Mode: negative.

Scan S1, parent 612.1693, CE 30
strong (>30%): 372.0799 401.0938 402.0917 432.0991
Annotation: Composition C27H31O16-; not identified further. What was isolated is the M+1 isotope of that ion. Retention 203 s.

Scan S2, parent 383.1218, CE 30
strong (>30%): 191.0561 [C7H11O6-]
weak (<5%): 109.0304 127.0396 [C6H7O3-]
Annotation: Composition C14H23O12-; not identified further. Retention 49 s.

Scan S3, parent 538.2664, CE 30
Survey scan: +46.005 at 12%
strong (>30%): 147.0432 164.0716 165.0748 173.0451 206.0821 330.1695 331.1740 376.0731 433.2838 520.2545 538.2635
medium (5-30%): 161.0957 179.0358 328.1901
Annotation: Tentative composition C30H37N2O7-. What was isolated is the M+1 isotope of that ion. Retention 291 s.

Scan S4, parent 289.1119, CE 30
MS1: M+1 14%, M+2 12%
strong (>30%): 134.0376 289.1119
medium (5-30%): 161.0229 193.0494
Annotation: Probably not a sample metabolite as such: calcium adduct ion, CaC13H19N3O2-. Retention 244 s.

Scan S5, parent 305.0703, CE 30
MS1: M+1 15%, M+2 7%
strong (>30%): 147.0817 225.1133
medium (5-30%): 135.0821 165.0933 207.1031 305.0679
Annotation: Neutral losses: SO3 to 225.1133. Formula candidates: C12H17O7S- (score 0.65, explains 88%). The first would be C12H18O7S as [M-H]-. Assuming C12H17O7S-: main product ions: 225.1133 C12H17O4-, 207.1031 C12H15O3-, 147.0817 C10H11O-, 135.0821 C9H11O-. Retention 216 s.

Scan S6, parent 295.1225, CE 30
strong (>30%): 215.1645 [C12H23O3- (SO3 lost)]
medium (5-30%): 169.1591 [C11H21O-]
Annotation: Tentative composition C12H23O6S-. A better scan would help confirm this. Retention 271 s.

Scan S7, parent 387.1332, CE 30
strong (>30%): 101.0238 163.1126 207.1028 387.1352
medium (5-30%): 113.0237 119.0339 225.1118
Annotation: Small ions: 163.1126 C11H15O-, 113.0237 C5H5O3-, 101.0238 C4H5O3-. The spectrum may be mixed. Retention 219 s.

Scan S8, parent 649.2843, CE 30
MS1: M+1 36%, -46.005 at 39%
strong (>30%): 605.2970 [C32H45O11- (CO2 lost)]
medium (5-30%): 161.0247 [C9H5O3-]
Annotation: Composition C33H45O13-; not identified further. Retention 307 s.

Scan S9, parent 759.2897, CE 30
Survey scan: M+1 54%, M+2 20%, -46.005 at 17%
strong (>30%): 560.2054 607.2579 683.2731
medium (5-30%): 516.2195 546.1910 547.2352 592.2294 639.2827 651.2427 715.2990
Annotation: Neutral losses: CO2 to 715.2990. Formula candidates: C38H47O16- (score 0.49, explains 100%). Retention 260 s.

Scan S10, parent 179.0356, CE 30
strong (>30%): 107.0478 134.0376 [C8H6O2-•]
Annotation: [M-H]- of C9H8O4, probably Caffeic acid, O=C(O)C=Cc1ccc(O)c(O)c1. A better scan would help confirm this. The spectrum may be mixed. Retention 90 s.
Structure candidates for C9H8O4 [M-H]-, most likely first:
Caffeic acid, O=C(O)C=Cc1ccc(O)c(O)c1 (84%)
something else (16%)

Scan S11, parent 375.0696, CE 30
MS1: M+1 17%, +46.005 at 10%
strong (>30%): 135.0449 [C8H7O2- from *C=Cc1ccc(O)c(O)c1] 179.0344 [C9H7O4- caffeate] 201.0166 [C9H6NaO4-]
medium (5-30%): 134.0369 [C8H6O2-•] 157.0267 [C8H6NaO2-] 161.0247 [C9H5O3- from *C(=O)C=Cc1ccc(O)c(O)c1] 167.0345 [C8H7O4-] 375.0690 [precursor]
weak (<5%): 215.0312 357.0574
Annotation: [M+Na-2H]- of C16H18O9, probably Chlorogenic Acid, O=C(C=Cc1ccc(O)c(O)c1)OC1CC(O)(C(=O)O)CC(O)C1O. Class: Cinnamic acids and derivatives. Another ion of the same compound would help confirm this. Retention 85 s.

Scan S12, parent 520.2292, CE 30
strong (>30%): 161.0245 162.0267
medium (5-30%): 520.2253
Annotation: Tentative composition C27H35O10-. What was isolated is the M+1 isotope of that ion. Retention 292 s.

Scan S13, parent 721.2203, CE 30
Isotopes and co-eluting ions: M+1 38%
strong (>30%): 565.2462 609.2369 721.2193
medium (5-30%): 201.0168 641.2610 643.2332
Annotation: Neutral losses: SO3 to 641.2610. Formula candidates: C34H43O13P2- (score 0.45, explains 100%). Retention 280 s.

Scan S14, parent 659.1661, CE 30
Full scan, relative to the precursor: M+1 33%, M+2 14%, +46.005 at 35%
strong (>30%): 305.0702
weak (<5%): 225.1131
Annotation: Formula candidates: C28H35O16S- (score 0.16, explains 90%). Retention 210 s.

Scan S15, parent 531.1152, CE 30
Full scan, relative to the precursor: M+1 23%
strong (>30%): 191.0556 [C7H11O6-] 229.0152 339.0501 [C18H11O7-]
Annotation: Composition C25H23O13-; not identified further. Retention 199 s.

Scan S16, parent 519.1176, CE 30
strong (>30%): 161.0241 [C9H5O3-]
medium (5-30%): 133.0292 [C8H5O2-] 179.0343 [C9H7O4-]
weak (<5%): 135.0447 [C8H7O2-]
Annotation: Tentative composition C24H23O13-. A better scan would help confirm this. The spectrum may be mixed. Retention 282 s.

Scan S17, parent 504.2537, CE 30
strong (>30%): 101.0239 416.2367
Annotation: Tentative composition C24H39O11-. What was isolated is the M+1 isotope of that ion. Retention 243 s.

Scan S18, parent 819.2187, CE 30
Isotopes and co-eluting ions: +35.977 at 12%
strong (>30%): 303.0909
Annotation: Tentative composition C34H43O23-. A better scan would help confirm this. Retention 225 s.

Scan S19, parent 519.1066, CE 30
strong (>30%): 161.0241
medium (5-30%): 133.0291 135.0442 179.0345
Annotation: Formula candidates: C26H19N2O10- (score 0.11, explains 87%). The spectrum may be mixed. Retention 281 s.

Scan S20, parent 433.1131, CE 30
strong (>30%): 161.0234 [C9H5O3-] 193.0144 [C9H5O5-] 313.0720 [C17H13O6-]
medium (5-30%): 119.0479 125.0245 [C6H5O3-] 133.0268 135.0478 151.0007 165.0203 191.0563 [C7H11O6-] 223.0251 [C10H7O6-] 271.0606 [C15H11O5-] 339.0488 343.0848
Annotation: Likely Hemiphloin, O=C1CC(c2ccc(O)cc2)Oc2cc(O)c(C3OC(CO)C(O)C(O)C3O)c(O)c21 or a close isomer (C21H22O10, [M-H]-). Retention 223 s.
Structure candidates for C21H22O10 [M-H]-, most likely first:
Hemiphloin, O=C1CC(c2ccc(O)cc2)Oc2cc(O)c(C3OC(CO)C(O)C(O)C3O)c(O)c21 (18%)
8-C-Glucosylnaringenin, O=C1CC(c2ccc(O)cc2)Oc2c1c(O)cc(O)c2C1OC(CO)C(O)C(O)C1O (14%)
something else (68%)

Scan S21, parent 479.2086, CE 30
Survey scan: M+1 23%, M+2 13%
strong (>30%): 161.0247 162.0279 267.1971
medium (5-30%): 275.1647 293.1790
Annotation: Not annotated. Retention 283 s.

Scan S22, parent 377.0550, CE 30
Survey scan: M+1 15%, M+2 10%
strong (>30%): 135.0446 [C8H7O2-] 179.0343 [C9H7O4-] 241.0015 [C6H9O8S-]
Annotation: Composition C14H17O10S-; not identified further. Class: Organooxygen compounds. Retention 204 s.

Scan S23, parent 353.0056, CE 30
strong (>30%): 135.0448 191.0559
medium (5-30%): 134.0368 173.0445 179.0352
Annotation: No annotation. The spectrum may be mixed. Retention 233 s.

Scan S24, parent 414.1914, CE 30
strong (>30%): 164.0719 [C9H10NO2-] 334.2030
medium (5-30%): 147.0448 [C9H7O2-] 163.9745 186.1505 [C10H20NO2-] 206.0802
Annotation: Tentative composition C23H28NO6-. The spectrum may be mixed. Retention 271 s.

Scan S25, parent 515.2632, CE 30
strong (>30%): 173.0452 [C7H9O5-] 179.0347 [C9H7O4-] 191.0559 [C7H11O6-]
medium (5-30%): 135.0441 [C8H7O2-] 161.0235 [C9H5O3-] 353.0880
weak (<5%): 191.1358 335.0788
Annotation: Tentative composition C29H39O8-. Another ion of the same compound would help confirm this. The spectrum may be mixed. Retention 273 s.

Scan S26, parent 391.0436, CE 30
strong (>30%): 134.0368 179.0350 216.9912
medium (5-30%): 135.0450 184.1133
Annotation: Formula candidates: C17H15N2O5S2- (score 0.86, explains 100%). The first would be C17H16N2O5S2 as [M-H]-. Assuming C17H15N2O5S2-: fragments: 216.9912 C6H5N2O5S-, 179.0350 C9H7O4-, 135.0450 C8H7O2-. Retention 88 s.

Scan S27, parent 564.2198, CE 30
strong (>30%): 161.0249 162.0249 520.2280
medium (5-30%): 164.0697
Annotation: Tentative composition C28H35O12-. What was isolated is the M+1 isotope of that ion. Retention 296 s.

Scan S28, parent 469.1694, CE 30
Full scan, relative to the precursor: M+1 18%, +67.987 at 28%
strong (>30%): 127.0010 161.0462 [C6H9O5-] 315.1777 383.1680 [C14H27N2O10- (C3H2O3 lost)]
Annotation: Tentative composition C17H29N2O13-. A better scan would help confirm this. Retention 270 s.
Structure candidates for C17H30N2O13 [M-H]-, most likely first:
O-(3-O-galactosyl-N-acetyl-galactosaminyl)-serine, CC(=O)NC1C(OCC(N)C(=O)O)OC(CO)C(O)C1OC1OC(CO)C(O)C(O)C1O (34%)
something else (66%)

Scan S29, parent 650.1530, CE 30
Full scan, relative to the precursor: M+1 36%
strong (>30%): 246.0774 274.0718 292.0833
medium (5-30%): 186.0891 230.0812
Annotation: Formula candidates: C32H28NO14- (score 0.77, explains 100%). The first would be C32H29NO14 as [M-H]-. Assuming C32H28NO14-: fragments: 292.0833 C14H14NO6-, 274.0718 C14H12NO5-, 246.0774 C13H12NO4-, 230.0812 C13H12NO3-. Retention 214 s.

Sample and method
Species: Ipomoea batatas
Instrument: Shimadzu LCMS-9030
Method: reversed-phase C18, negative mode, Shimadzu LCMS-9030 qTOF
Extract: 80% methanol
Material: leaves
Strain: Blesbok
Sample metadata: sample source: leaves Biological Replication
Study: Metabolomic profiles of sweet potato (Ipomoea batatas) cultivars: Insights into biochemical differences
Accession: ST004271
